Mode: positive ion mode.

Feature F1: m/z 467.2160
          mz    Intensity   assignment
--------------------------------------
    467.2155        1.000 C24H32N2NaO6+ (precursor)
    181.1259        0.079
    171.0798        0.063   C12H11O+
    129.1022        0.466  C6H13N2O+
    120.0809        0.366    C8H10N+
    110.0715        0.508
     86.0967        0.885    C5H12N+
     84.0809        0.502    C5H10N+
     84.0448        0.115    C4H6NO+
     72.0811        0.506    C4H10N+
     70.0656        0.587     C4H8N+
     66.9856        0.060
     60.0448        0.074    C2H6NO+
     56.0501        0.083     C3H6N+
     55.0546        0.071      C4H7+
ID: Tentatively JBIR-94, COc1cc(CCC(=O)NCCCCNC(=O)CCc2ccc(O)c(OC)c2)ccc1O (C24H32N2O6, [M+Na]+). This ion alone may not settle the call. Eluted at 200 s.

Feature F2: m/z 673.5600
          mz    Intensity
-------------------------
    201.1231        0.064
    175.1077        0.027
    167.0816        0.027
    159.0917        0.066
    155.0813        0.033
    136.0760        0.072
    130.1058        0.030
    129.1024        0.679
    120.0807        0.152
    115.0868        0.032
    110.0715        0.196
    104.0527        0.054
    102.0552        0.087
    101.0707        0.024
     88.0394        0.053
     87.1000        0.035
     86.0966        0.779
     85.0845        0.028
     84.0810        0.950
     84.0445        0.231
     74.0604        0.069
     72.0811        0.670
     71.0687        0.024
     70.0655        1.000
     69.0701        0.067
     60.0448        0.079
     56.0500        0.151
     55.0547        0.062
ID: Low-mass fragments fit 159.0917 C10H11N2+, 136.0760 C8H10NO+, 129.1024 C6H13N2O+, 120.0807 C8H10N+, 110.0715 C5H8N3+, 102.0552 C4H8NO2+, 88.0394 C3H6NO2+, 86.0966 C5H12N+, 84.0810 C5H10N+, 84.0445 C4H6NO+, 74.0604 C3H8NO+, 72.0811 C4H10N+, 70.0655 C4H8N+, 69.0701 C5H9+, 60.0448 C2H6NO+, 56.0500 C3H6N+, 55.0547 C4H7+. Often a marker: 120.0807 (phenylalanine immonium), 110.0715 (histidine immonium), 86.0966 (leucine or isoleucine immonium); isomers are possible. Eluted at 201 s.

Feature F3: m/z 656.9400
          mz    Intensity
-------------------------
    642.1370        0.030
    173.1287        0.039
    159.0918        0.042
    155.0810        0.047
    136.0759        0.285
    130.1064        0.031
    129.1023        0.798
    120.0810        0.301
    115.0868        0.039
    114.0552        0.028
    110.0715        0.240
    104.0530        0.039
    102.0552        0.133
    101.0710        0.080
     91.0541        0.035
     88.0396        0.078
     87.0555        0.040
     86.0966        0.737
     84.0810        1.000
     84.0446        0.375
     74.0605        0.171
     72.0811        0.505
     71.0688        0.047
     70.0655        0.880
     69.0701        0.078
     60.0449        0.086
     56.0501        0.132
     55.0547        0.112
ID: Low-mass fragments fit 136.0759 C8H10NO+, 129.1023 C6H13N2O+, 120.0810 C8H10N+, 110.0715 C5H8N3+, 102.0552 C4H8NO2+, 101.0710 C4H9N2O+, 88.0396 C3H6NO2+, 86.0966 C5H12N+, 84.0810 C5H10N+, 84.0446 C4H6NO+, 74.0605 C3H8NO+, 72.0811 C4H10N+, 70.0655 C4H8N+, 69.0701 C5H9+, 60.0449 C2H6NO+, 56.0501 C3H6N+, 55.0547 C4H7+. Often a marker: 136.0759 (tyrosine immonium), 120.0810 (phenylalanine immonium), 110.0715 (histidine immonium); isomers are possible. Eluted at 205 s.

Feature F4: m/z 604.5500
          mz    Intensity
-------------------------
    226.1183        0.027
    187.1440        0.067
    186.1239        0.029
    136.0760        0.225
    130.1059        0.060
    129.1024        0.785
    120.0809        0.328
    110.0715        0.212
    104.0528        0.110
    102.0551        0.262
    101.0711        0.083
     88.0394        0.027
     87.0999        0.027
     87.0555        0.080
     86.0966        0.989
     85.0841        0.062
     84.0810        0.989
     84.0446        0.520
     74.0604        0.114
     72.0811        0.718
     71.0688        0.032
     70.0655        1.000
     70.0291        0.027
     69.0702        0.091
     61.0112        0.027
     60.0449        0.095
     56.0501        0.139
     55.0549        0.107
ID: Formula candidates: C35H74NO6+ (score 0.62, explains 74%). Assuming C35H74NO6+: peaks explained: 69.0702 C5H9+, 55.0549 C4H7+. Eluted at 226 s.

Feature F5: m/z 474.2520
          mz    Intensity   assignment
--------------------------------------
    456.2425        0.034
    438.2327        0.129 C23H36NO5S+ (loss of 2 H2O)
    420.2228        0.039
    291.1966        0.054 C18H27O3+ (loss of C5H13NO4S)
    263.2008        0.027
    177.0922        0.030
    176.0380        0.118 C6H10NO3S+
    175.1121        0.037
    157.1014        0.040
    148.0430        0.727 C5H10NO2S+
    146.0274        0.038
    134.0270        0.032
    133.1016        0.029
    132.0117        1.000  C4H6NO2S+
    131.0163        0.171   C5H7O2S+
    129.1027        0.037
    117.0704        0.037
    105.0702        0.030
    102.0373        0.186    C4H8NS+
     99.0807        0.143    C6H11O+
     93.0701        0.038
     86.0969        0.050    C5H12N+
     86.0062        0.094    C3H4NS+
     85.0109        0.051     C4H5S+
     84.0811        0.048    C5H10N+
     76.0217        0.052    C2H6NS+
     71.0859        0.150     C5H11+
     70.0656        0.088     C4H8N+
ID: C23H40NO7S+; most likely C23H39NO7S as [M+H]+. No structure assigned. Class: Carboxylic acids and derivatives. Eluted at 229 s.

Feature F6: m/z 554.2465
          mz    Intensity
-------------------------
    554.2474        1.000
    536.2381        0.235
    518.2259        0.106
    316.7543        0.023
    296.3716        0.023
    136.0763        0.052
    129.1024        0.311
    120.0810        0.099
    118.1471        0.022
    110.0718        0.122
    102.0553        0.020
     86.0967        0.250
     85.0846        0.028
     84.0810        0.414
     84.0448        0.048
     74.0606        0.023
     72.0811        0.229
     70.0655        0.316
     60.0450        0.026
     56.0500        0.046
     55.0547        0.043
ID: Mass differences fit H2O to 536.2381, 2 H2O to 518.2259. Low-mass fragments fit 136.0763 C8H10NO+, 129.1024 C6H13N2O+, 120.0810 C8H10N+, 86.0967 C5H12N+, 84.0810 C5H10N+, 84.0448 C4H6NO+, 74.0606 C3H8NO+, 72.0811 C4H10N+, 70.0655 C4H8N+, 60.0450 C2H6NO+, 56.0500 C3H6N+, 55.0547 C4H7+. Often a marker: 120.0810 (phenylalanine immonium), 86.0967 (leucine or isoleucine immonium), 84.0810 (lysine or pipecolate immonium); isomers are possible. Formula candidates: C27H37N3NaO8+ (score 0.33, explains 90%). Eluted at 229 s.

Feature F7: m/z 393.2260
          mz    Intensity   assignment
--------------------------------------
    393.2257        1.000 C20H34NaO6+ (precursor)
    376.2177        0.032
    375.2150        0.250 C20H32NaO5+ (loss of H2O)
    357.2058        0.010
    331.1880        0.006
ID: Tentatively 6-keto-PGF1a, CCCCCC(O)C=CC1C(O)CC(O)C1CC(=O)CCCCC(=O)O (C20H34O6, [M+Na]+). Eluted at 231 s.
Candidates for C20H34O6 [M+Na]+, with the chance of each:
  6-keto-PGF1a, CCCCCC(O)C=CC1C(O)CC(O)C1CC(=O)CCCCC(=O)O (0.65)
  TXB2, CCCCCC(O)C=CC1OC(O)CC(O)C1CC=CCCCC(=O)O (0.12)
  19R-Hydroxy-PGE1, CC(O)CCCC(O)C=CC1C(O)CC(=O)C1CCCCCCC(=O)O (0.06)
  not listed (0.17)

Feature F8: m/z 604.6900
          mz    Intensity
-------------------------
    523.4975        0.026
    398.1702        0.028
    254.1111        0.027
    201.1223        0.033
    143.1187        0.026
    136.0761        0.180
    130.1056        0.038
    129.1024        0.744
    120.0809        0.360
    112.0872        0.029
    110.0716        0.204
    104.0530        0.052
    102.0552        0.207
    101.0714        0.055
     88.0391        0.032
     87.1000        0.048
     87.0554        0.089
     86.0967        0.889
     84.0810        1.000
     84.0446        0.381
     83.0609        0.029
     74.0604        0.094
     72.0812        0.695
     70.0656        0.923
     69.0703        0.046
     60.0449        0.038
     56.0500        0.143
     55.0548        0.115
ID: Low-mass fragments fit 136.0761 C8H10NO+, 129.1024 C6H13N2O+, 120.0809 C8H10N+, 110.0716 C5H8N3+, 102.0552 C4H8NO2+, 101.0714 C4H9N2O+, 87.0554 C3H7N2O+, 86.0967 C5H12N+, 84.0810 C5H10N+, 84.0446 C4H6NO+, 74.0604 C3H8NO+, 72.0812 C4H10N+, 70.0656 C4H8N+, 56.0500 C3H6N+, 55.0548 C4H7+. Often a marker: 136.0761 (tyrosine immonium), 120.0809 (phenylalanine immonium), 110.0716 (histidine immonium); isomers are possible. Eluted at 231 s.

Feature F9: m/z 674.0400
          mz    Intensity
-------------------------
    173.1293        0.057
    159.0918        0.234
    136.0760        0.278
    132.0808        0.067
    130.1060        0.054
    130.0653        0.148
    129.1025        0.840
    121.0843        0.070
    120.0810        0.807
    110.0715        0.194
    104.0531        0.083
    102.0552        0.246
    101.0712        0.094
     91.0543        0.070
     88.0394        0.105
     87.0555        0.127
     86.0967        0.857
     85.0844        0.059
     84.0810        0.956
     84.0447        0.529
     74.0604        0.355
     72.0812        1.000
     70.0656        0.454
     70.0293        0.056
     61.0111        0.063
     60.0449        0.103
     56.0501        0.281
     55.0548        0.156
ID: Low-mass fragments fit 159.0918 C10H11N2+, 136.0760 C8H10NO+, 132.0808 C9H10N+, 130.0653 C9H8N+, 129.1025 C6H13N2O+, 120.0810 C8H10N+, 110.0715 C5H8N3+, 102.0552 C4H8NO2+, 101.0712 C4H9N2O+, 91.0543 C7H7+, 88.0394 C3H6NO2+, 87.0555 C3H7N2O+, 86.0967 C5H12N+, 84.0810 C5H10N+, 84.0447 C4H6NO+, 74.0604 C3H8NO+, 72.0812 C4H10N+, 70.0656 C4H8N+, 70.0293 C3H4NO+, 60.0449 C2H6NO+, 56.0501 C3H6N+, 55.0548 C4H7+. Often a marker: 159.0918 (tryptophan immonium), 136.0760 (tyrosine immonium), 120.0810 (phenylalanine immonium); isomers are possible. Eluted at 233 s.

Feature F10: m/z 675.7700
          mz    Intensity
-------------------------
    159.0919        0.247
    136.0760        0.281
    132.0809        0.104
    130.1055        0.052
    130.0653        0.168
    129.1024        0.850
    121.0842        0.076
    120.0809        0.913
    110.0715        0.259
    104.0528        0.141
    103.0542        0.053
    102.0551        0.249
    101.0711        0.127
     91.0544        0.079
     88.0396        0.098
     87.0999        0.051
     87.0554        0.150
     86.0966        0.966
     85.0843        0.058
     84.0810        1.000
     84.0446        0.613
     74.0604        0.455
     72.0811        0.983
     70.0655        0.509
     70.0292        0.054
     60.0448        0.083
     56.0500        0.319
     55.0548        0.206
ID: Low-mass fragments fit 159.0919 C10H11N2+, 136.0760 C8H10NO+, 132.0809 C9H10N+, 130.0653 C9H8N+, 129.1024 C6H13N2O+, 120.0809 C8H10N+, 110.0715 C5H8N3+, 103.0542 C8H7+, 102.0551 C4H8NO2+, 101.0711 C4H9N2O+, 91.0544 C7H7+, 88.0396 C3H6NO2+, 87.0554 C3H7N2O+, 86.0966 C5H12N+, 84.0810 C5H10N+, 84.0446 C4H6NO+, 74.0604 C3H8NO+, 72.0811 C4H10N+, 70.0655 C4H8N+, 70.0292 C3H4NO+, 60.0448 C2H6NO+, 56.0500 C3H6N+, 55.0548 C4H7+. Often a marker: 159.0919 (tryptophan immonium), 136.0760 (tyrosine immonium), 130.0653 (indole methylene); isomers are possible. Eluted at 234 s.

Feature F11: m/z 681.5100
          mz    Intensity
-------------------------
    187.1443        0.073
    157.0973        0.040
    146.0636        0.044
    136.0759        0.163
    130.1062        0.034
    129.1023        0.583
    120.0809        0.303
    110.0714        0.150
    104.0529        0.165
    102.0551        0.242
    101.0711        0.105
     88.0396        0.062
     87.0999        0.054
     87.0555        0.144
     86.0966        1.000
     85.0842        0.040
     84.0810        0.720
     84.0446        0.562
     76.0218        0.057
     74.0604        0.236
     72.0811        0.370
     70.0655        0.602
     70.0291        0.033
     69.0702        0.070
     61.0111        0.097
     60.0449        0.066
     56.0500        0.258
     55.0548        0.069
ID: Low-mass fragments fit 136.0759 C8H10NO+, 129.1023 C6H13N2O+, 120.0809 C8H10N+, 110.0714 C5H8N3+, 102.0551 C4H8NO2+, 101.0711 C4H9N2O+, 88.0396 C3H6NO2+, 87.0555 C3H7N2O+, 86.0966 C5H12N+, 84.0810 C5H10N+, 84.0446 C4H6NO+, 74.0604 C3H8NO+, 72.0811 C4H10N+, 70.0655 C4H8N+, 69.0702 C5H9+, 60.0449 C2H6NO+, 56.0500 C3H6N+, 55.0548 C4H7+. Often a marker: 136.0759 (tyrosine immonium), 120.0809 (phenylalanine immonium), 86.0966 (leucine or isoleucine immonium); isomers are possible. Eluted at 242 s.

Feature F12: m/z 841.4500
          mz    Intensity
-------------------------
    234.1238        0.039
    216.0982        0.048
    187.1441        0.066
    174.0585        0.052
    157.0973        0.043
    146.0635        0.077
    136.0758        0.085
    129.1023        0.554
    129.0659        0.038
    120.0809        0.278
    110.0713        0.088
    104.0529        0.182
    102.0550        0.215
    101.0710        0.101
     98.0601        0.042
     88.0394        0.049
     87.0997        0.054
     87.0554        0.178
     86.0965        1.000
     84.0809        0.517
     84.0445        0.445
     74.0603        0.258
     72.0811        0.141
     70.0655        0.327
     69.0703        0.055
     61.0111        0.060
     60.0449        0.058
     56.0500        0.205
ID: Low-mass fragments fit 136.0758 C8H10NO+, 129.1023 C6H13N2O+, 120.0809 C8H10N+, 110.0713 C5H8N3+, 102.0550 C4H8NO2+, 101.0710 C4H9N2O+, 87.0554 C3H7N2O+, 86.0965 C5H12N+, 84.0809 C5H10N+, 84.0445 C4H6NO+, 74.0603 C3H8NO+, 72.0811 C4H10N+, 70.0655 C4H8N+, 69.0703 C5H9+, 60.0449 C2H6NO+, 56.0500 C3H6N+. Often a marker: 120.0809 (phenylalanine immonium), 86.0965 (leucine or isoleucine immonium), 84.0809 (lysine or pipecolate immonium); isomers are possible. Eluted at 243 s.

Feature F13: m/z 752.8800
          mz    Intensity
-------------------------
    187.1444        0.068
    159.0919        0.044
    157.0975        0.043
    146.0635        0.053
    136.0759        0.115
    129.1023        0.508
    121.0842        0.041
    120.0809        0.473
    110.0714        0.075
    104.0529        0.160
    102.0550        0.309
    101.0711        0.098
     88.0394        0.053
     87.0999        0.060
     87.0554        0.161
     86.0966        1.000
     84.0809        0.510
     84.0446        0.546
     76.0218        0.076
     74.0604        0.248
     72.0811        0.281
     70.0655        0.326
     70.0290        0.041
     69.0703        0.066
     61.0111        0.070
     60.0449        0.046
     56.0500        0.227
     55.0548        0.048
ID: Low-mass fragments fit 136.0759 C8H10NO+, 129.1023 C6H13N2O+, 120.0809 C8H10N+, 110.0714 C5H8N3+, 102.0550 C4H8NO2+, 101.0711 C4H9N2O+, 88.0394 C3H6NO2+, 87.0554 C3H7N2O+, 86.0966 C5H12N+, 84.0809 C5H10N+, 84.0446 C4H6NO+, 74.0604 C3H8NO+, 72.0811 C4H10N+, 70.0655 C4H8N+, 69.0703 C5H9+, 56.0500 C3H6N+. Often a marker: 120.0809 (phenylalanine immonium), 86.0966 (leucine or isoleucine immonium), 84.0809 (lysine or pipecolate immonium); isomers are possible. Eluted at 244 s.

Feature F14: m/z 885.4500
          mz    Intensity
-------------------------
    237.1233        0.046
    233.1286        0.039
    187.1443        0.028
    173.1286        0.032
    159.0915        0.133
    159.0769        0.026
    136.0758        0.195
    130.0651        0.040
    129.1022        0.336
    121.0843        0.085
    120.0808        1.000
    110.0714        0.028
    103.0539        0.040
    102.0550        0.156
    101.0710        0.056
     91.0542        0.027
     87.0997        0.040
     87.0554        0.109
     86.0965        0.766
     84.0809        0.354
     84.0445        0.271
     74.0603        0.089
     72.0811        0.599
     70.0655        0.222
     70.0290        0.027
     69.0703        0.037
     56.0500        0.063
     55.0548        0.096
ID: Low-mass fragments fit 159.0915 C10H11N2+, 136.0758 C8H10NO+, 129.1022 C6H13N2O+, 120.0808 C8H10N+, 102.0550 C4H8NO2+, 101.0710 C4H9N2O+, 87.0554 C3H7N2O+, 86.0965 C5H12N+, 84.0809 C5H10N+, 84.0445 C4H6NO+, 74.0603 C3H8NO+, 72.0811 C4H10N+, 70.0655 C4H8N+, 56.0500 C3H6N+, 55.0548 C4H7+. Often a marker: 136.0758 (tyrosine immonium), 120.0808 (phenylalanine immonium), 86.0965 (leucine or isoleucine immonium); isomers are possible. Eluted at 247 s.

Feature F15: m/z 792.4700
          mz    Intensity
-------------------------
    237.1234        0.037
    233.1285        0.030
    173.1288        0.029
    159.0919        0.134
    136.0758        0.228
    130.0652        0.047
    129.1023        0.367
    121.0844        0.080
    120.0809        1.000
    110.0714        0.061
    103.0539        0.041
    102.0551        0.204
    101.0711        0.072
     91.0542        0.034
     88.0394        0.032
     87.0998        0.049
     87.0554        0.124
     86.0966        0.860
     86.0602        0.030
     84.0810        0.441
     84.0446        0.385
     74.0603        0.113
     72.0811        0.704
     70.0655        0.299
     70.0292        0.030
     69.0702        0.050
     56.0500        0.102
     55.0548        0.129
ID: Low-mass fragments fit 159.0919 C10H11N2+, 136.0758 C8H10NO+, 129.1023 C6H13N2O+, 120.0809 C8H10N+, 110.0714 C5H8N3+, 102.0551 C4H8NO2+, 101.0711 C4H9N2O+, 87.0554 C3H7N2O+, 86.0966 C5H12N+, 84.0810 C5H10N+, 84.0446 C4H6NO+, 74.0603 C3H8NO+, 72.0811 C4H10N+, 70.0655 C4H8N+, 56.0500 C3H6N+, 55.0548 C4H7+. Often a marker: 136.0758 (tyrosine immonium), 120.0809 (phenylalanine immonium), 86.0966 (leucine or isoleucine immonium); isomers are possible. Eluted at 250 s.

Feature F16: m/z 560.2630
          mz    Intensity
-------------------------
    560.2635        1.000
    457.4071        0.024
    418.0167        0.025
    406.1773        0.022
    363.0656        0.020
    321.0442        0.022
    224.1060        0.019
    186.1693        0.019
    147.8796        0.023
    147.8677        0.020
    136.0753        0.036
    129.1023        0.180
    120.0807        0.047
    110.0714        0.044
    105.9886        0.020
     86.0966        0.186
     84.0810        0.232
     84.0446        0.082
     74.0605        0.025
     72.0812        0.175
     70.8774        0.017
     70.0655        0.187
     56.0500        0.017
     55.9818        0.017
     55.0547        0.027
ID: Low-mass fragments fit 129.1023 C6H13N2O+, 120.0807 C8H10N+, 110.0714 C5H8N3+, 86.0966 C5H12N+, 84.0810 C5H10N+, 84.0446 C4H6NO+, 74.0605 C3H8NO+, 72.0812 C4H10N+, 70.0655 C4H8N+, 56.0500 C3H6N+, 55.0547 C4H7+. Often a marker: 120.0807 (phenylalanine immonium), 110.0714 (histidine immonium), 86.0966 (leucine or isoleucine immonium); isomers are possible. Eluted at 252 s.

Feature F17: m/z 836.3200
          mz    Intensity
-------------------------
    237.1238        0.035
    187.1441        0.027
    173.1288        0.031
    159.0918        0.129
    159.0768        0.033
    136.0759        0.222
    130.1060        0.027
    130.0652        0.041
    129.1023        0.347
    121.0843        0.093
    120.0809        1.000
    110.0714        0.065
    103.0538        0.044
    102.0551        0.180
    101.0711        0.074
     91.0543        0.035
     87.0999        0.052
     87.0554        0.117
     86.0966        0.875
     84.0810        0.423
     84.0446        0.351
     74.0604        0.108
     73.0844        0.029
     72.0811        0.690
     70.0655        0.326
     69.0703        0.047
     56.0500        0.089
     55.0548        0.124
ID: Low-mass fragments fit 159.0918 C10H11N2+, 136.0759 C8H10NO+, 129.1023 C6H13N2O+, 120.0809 C8H10N+, 110.0714 C5H8N3+, 102.0551 C4H8NO2+, 101.0711 C4H9N2O+, 87.0554 C3H7N2O+, 86.0966 C5H12N+, 84.0810 C5H10N+, 84.0446 C4H6NO+, 74.0604 C3H8NO+, 72.0811 C4H10N+, 70.0655 C4H8N+, 56.0500 C3H6N+, 55.0548 C4H7+. Often a marker: 136.0759 (tyrosine immonium), 120.0809 (phenylalanine immonium), 86.0966 (leucine or isoleucine immonium); isomers are possible. Eluted at 252 s.

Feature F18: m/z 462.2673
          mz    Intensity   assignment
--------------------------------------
    462.2682        0.624 C26H40NO4S+ (precursor)
    337.2528        0.727 C24H33O+ (loss of C2H7NO3S)
    319.2424        0.466 C24H31+ (loss of C2H9NO4S)
    241.1961        0.098    C18H25+
    227.1794        0.180    C17H23+
    227.1440        0.324   C16H19O+
    225.1648        0.108    C17H21+
    213.1641        0.188    C16H21+
    211.1484        0.104    C16H19+
    209.1327        0.423    C16H17+
    208.0638        0.289 C7H14NO4S+
    199.1482        0.226    C15H19+
    185.1332        0.088    C14H17+
    183.1175        0.115    C14H15+
    171.1170        0.097    C13H15+
    159.1170        0.212    C12H15+
    157.1017        0.103    C12H13+
    147.1171        0.079    C11H15+
    145.1015        0.100    C11H13+
    133.1011        0.077    C10H13+
    131.0856        0.088    C10H11+
    126.0221        1.000  C2H8NO3S+
    121.1012        0.079     C9H13+
    119.0861        0.100     C9H11+
    107.0857        0.102     C8H11+
    105.0701        0.089      C8H9+
     93.0700        0.073      C7H9+
     81.0702        0.083      C6H9+
ID: Ion formula probably C26H40NO4S+. Eluted at 256 s.

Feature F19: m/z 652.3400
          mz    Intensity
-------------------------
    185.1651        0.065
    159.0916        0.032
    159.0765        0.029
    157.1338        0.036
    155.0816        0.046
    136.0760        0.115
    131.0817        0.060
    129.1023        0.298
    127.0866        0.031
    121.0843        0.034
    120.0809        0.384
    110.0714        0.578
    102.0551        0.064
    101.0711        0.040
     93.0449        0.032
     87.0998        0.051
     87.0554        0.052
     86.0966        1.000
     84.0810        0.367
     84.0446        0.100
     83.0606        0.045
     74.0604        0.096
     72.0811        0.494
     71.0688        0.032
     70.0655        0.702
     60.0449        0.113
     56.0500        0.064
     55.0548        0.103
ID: Low-mass fragments fit 136.0760 C8H10NO+, 131.0817 C5H11N2O2+, 129.1023 C6H13N2O+, 120.0809 C8H10N+, 110.0714 C5H8N3+, 102.0551 C4H8NO2+, 87.0554 C3H7N2O+, 86.0966 C5H12N+, 84.0810 C5H10N+, 84.0446 C4H6NO+, 74.0604 C3H8NO+, 72.0811 C4H10N+, 70.0655 C4H8N+, 60.0449 C2H6NO+, 56.0500 C3H6N+, 55.0548 C4H7+. Often a marker: 120.0809 (phenylalanine immonium), 110.0714 (histidine immonium), 86.0966 (leucine or isoleucine immonium); isomers are possible. Eluted at 261 s.

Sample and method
Sample origin: Mus musculus
Mass spectrometer: Q Exactive
Material: jejunum
Extract: methanol-water (1:1)
Method: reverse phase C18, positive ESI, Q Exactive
Study: ABX 3D Mouse Plates 1-16
Accession: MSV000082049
